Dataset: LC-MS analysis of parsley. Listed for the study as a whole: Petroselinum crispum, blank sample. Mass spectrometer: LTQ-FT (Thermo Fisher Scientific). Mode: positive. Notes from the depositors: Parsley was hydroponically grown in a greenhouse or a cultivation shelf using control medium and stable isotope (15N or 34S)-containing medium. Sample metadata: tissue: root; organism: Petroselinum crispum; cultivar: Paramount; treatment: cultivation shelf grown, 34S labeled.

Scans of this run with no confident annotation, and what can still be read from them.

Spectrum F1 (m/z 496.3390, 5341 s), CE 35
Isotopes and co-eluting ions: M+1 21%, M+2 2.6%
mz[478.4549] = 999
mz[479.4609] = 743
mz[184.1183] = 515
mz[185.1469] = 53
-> Tentative composition C24H51NO7P+. A better scan would help confirm this. Much of the strong signal is not assigned to this ion.

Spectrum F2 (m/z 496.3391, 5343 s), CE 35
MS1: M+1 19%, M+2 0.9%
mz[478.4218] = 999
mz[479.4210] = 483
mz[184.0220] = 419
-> Tentative composition C24H51NO7P+. A better scan would help confirm this. Much of the strong signal is not assigned to this ion.

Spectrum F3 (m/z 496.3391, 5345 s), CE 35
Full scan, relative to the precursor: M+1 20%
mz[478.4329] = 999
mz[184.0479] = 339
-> Tentative composition C24H51NO7P+. A better scan would help confirm this. Much of the strong signal is not assigned to this ion.

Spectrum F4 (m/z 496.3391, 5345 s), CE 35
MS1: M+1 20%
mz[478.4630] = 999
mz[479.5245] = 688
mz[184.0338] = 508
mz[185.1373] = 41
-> Tentative composition C24H51NO7P+. A better scan would help confirm this. Much of the strong signal is not assigned to this ion.

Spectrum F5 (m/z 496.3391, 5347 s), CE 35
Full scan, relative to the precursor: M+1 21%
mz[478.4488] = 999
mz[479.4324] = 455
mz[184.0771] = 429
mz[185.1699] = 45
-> Tentative composition C24H51NO7P+. Much of the strong signal is not assigned to this ion.

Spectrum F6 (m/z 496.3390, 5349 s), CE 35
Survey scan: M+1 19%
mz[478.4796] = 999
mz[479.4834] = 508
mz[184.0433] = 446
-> Tentative composition C24H51NO7P+. A better scan would help confirm this. Much of the strong signal is not assigned to this ion.

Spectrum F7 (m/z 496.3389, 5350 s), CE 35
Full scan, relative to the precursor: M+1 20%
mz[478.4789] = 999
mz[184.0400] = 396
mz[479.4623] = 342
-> Tentative composition C24H51NO7P+. A better scan would help confirm this. Much of the strong signal is not assigned to this ion.

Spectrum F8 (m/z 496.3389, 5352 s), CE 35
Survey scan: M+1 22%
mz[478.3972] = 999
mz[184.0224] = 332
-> Tentative composition C24H51NO7P+. A better scan would help confirm this. Much of the strong signal is not assigned to this ion.
